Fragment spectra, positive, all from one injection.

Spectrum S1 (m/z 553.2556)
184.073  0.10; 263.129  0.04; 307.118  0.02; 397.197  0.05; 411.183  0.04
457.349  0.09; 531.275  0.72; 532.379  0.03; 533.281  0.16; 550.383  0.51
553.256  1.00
Tentative composition C33H38NaO6+. This ion alone may not settle the call. Much of the strong signal is not assigned to this ion. Eluted at 2.6 min.

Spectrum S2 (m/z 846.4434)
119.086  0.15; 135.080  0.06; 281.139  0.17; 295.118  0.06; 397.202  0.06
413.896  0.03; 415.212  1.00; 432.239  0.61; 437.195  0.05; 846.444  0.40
Low-mass fragments fit 135.080 C9H11O+, 119.086 C9H11+. Eluted at 0.6 min.

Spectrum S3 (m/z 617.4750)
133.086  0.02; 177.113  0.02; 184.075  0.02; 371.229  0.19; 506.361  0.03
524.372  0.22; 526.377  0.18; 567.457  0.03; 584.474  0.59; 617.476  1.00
Tentative composition C36H66NaO6+. This ion alone may not settle the call. Eluted at 2.3 min.

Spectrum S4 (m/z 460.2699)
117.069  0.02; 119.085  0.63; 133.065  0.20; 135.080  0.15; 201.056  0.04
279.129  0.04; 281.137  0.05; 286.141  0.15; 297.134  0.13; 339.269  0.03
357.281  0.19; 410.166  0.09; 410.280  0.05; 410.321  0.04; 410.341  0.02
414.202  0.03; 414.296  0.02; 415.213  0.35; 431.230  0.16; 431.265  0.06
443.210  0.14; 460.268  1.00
Candidate ion formulas, none certain: C26H38NO6+ (score 0.56, explains 65%). If C26H38NO6+: fragment formulas: 415.213 C24H31O6+, 339.269 C24H35O+, 297.134 C15H21O6+, 281.137 C15H21O5+, 135.080 C9H11O+, 133.065 C9H9O+, 119.085 C9H11+. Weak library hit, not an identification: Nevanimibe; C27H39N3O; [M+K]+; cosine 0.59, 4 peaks. Eluted at 0.6 min.

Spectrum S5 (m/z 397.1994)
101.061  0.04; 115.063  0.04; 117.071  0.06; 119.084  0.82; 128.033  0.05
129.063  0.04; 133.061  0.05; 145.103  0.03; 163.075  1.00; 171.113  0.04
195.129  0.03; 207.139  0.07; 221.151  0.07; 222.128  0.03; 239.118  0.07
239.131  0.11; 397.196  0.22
Ion formula C24H29O5+; adduct and structure open. A better scan would help confirm this. Estimated probability 0.94. Eluted at 0.5 min.
Chance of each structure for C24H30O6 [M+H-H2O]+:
  Dimethyldibenzylidene sorbitol, Cc1ccc(C2OC3COC(c4ccc(C)c(C)c4)OC3C(C(O)CO)O2)cc1C 17%
  Cc1ccc(C)c(C2OC3COC(c4cc(C)ccc4C)OC3C(C(O)CO)O2)c1 6%
  none of these 77%
Peaks:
  163.075 C10H11O2+
  207.139 C13H19O2+ (C11H10O3 lost)
  397.196 C24H29O5+ (precursor)

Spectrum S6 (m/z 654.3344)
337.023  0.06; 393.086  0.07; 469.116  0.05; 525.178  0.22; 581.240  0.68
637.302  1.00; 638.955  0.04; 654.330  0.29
Tentatively CC(C)(C)c1ccc(OP2(=O)OCC3(CO2)COP(=O)(Oc2ccc(C(C)(C)C)cc2C(C)(C)C)OC3)c(C(C)(C)C)c1 (C33H50O8P2, [M+NH4]+). Estimated probability 0.63. Eluted at 2.7 min.
Chance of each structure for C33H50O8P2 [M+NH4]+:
  CC(C)(C)c1ccc(OP2(=O)OCC3(CO2)COP(=O)(Oc2ccc(C(C)(C)C)cc2C(C)(C)C)OC3)c(C(C)(C)C)c1 63%
  none of these 37%
Peaks:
  337.023 C11H15O8P2+
  393.086 C15H23O8P2+
  469.116 C21H27O8P2+ (C12H27N lost)
  525.178 C25H35O8P2+ (C8H19N lost)
  581.240 C29H43O8P2+ (C4H11N lost)
  637.302 C33H51O8P2+ (NH3 lost)
  654.330 C33H54NO8P2+ (precursor)

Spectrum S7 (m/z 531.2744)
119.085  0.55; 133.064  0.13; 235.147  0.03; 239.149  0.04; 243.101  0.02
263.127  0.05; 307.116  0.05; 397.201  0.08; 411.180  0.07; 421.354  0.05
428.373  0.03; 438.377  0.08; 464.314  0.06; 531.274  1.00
Tentative composition C33H39O6+. This ion alone may not settle the call. Estimated probability 0.87. Eluted at 2.2 min.
Peaks:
  119.085 C9H11+
  133.064 C9H9O+
  235.147 C18H19+
  239.149 C10H23O6+
  263.127 C15H19O4+
  307.116 C16H19O6+
  397.201 C24H29O5+ (C9H10O lost)
  411.180 C24H27O6+ (C9H12 lost)
  531.274 C33H39O6+ (precursor)

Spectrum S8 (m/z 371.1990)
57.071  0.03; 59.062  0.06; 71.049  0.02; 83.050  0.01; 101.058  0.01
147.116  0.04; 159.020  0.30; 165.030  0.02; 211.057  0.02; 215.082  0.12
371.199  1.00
Reads as metal adduct ion. Estimated probability 0.51. Eluted at 1.3 min.

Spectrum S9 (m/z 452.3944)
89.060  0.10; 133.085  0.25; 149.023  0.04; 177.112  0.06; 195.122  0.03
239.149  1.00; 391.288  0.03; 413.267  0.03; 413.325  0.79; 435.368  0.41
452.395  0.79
[M+NH4]+ of C24H50O6; a weak lead is CCCCCCCCCCCCCCOCCOCCOCCOCCOCCO or something close to it. Likely class: Organooxygen compounds. Estimated probability 0.50. Eluted at 2.6 min.
Chance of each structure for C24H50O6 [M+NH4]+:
  CCCCCCCCCCCCCCOCCOCCOCCOCCOCCO 43%
  CCCCCCCCCCCCC(C)OCCOCCOCCOCCOCCO (in silico) 5%
  none of these 52%
Peaks:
  239.149 C10H23O6+
  435.368 C24H51O6+ (NH3 lost)
  452.395 C24H54NO6+ (precursor)

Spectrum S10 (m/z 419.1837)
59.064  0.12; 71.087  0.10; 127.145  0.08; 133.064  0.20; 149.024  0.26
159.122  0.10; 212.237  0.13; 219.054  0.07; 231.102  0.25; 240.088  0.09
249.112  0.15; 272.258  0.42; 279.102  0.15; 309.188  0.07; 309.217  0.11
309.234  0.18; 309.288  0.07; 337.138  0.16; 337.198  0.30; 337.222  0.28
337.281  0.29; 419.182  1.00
Unassigned. Eluted at 1.2 min.

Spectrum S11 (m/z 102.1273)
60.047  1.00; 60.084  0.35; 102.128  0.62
Tentative composition C6H16N+. Much of the strong signal is not assigned to this ion. Eluted at 1.2 min.

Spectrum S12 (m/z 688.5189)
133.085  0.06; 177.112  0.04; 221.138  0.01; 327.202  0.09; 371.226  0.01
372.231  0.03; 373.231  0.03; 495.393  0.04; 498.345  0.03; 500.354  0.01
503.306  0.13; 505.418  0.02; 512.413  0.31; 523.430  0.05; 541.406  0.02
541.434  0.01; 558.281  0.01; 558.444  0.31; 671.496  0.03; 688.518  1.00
Tentative composition C34H74NO12+. A better scan would help confirm this. Eluted at 1.6 min.

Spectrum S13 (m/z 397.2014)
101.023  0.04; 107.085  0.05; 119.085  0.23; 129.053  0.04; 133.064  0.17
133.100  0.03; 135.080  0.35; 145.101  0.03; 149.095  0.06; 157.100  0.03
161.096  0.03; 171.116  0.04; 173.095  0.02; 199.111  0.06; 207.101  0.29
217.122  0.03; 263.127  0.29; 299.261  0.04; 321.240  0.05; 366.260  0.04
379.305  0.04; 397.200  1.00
Tentative composition C24H29O5+. Estimated probability 0.58. Eluted at 1.2 min.
Chance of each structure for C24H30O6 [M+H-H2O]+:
  Dimethyldibenzylidene sorbitol, Cc1ccc(C2OC3COC(c4ccc(C)c(C)c4)OC3C(C(O)CO)O2)cc1C 10%
  Cc1cc(C)cc(C2OC3COC(c4cc(C)cc(C)c4)OC3C(C(O)CO)O2)c1 3%
  none of these 87%
Peaks:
  101.023 C4H5O3+
  107.085 C8H11+
  119.085 C9H11+
  133.064 C9H9O+
  133.100 C10H13+
  135.080 C9H11O+
  145.101 C11H13+
  161.096 C11H13O+
  171.116 C13H15+
  173.095 C12H13O+
  199.111 C14H15O+ (C10H14O4 lost)
  207.101 C12H15O3+ (C12H14O2 lost)
  217.122 C14H17O2+ (C10H12O3 lost)
  263.127 C15H19O4+ (C9H10O lost)
  397.200 C24H29O5+ (precursor)

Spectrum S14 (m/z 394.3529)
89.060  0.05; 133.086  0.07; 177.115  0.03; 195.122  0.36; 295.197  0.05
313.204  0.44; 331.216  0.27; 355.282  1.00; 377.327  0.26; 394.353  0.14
Ion formula C21H48NO5+; adduct and structure open. A better scan would help confirm this. Much of the strong signal is not assigned to this ion. Eluted at 2.3 min.

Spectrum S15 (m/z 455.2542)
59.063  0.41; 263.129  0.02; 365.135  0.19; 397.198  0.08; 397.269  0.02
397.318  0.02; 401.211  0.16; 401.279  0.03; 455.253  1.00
Ion formula C26H35N2O5+; adduct and structure open. This ion alone may not settle the call. Eluted at 0.9 min.

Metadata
Run type: pooled QC
Method: QTOF positive mode
Title: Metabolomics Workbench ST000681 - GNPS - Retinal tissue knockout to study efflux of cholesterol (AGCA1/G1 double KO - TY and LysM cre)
